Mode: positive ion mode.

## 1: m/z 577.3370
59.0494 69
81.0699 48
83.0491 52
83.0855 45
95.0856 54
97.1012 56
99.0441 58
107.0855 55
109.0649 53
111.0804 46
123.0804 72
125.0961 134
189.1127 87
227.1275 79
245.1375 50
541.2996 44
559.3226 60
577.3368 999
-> Fragments with one fitting formula: 125.0961 C8H13O+, 123.0804 C8H11O+, 109.0649 C7H9O+, 107.0855 C8H11+, 99.0441 C5H7O2+, 97.1012 C7H13+, 95.0856 C7H11+, 59.0494 C3H7O+. No confident formula. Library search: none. RT 297 s.

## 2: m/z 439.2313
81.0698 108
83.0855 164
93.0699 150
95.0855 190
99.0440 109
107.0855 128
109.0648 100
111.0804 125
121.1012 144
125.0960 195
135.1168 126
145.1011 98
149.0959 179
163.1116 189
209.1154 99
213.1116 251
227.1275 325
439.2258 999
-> Fragments with one fitting formula: 163.1116 C11H15O+, 149.0959 C10H13O+, 125.0960 C8H13O+, 121.1012 C9H13+, 107.0855 C8H11+, 95.0855 C7H11+, 93.0699 C7H9+, 83.0855 C6H11+. Candidate ion formulas, none certain: C23H35O8+ (score 0.28, explains 92%). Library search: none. RT 297 s.

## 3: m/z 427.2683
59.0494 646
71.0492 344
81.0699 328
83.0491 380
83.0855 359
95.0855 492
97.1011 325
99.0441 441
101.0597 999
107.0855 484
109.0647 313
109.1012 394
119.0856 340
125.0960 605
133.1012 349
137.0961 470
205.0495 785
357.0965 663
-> Tentative composition C23H39O7+. This ion alone may not settle the call. Confidence 0.71. RT 297 s.

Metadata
Source given for the study: built environment
Mass spectrometer: Q Exactive
Sample metadata: surface location: conference_room_table; material: wood surface swab; method: C18 positive ESI Q Exactive Plus; extract: 50% ethanol; setting: research building
Study: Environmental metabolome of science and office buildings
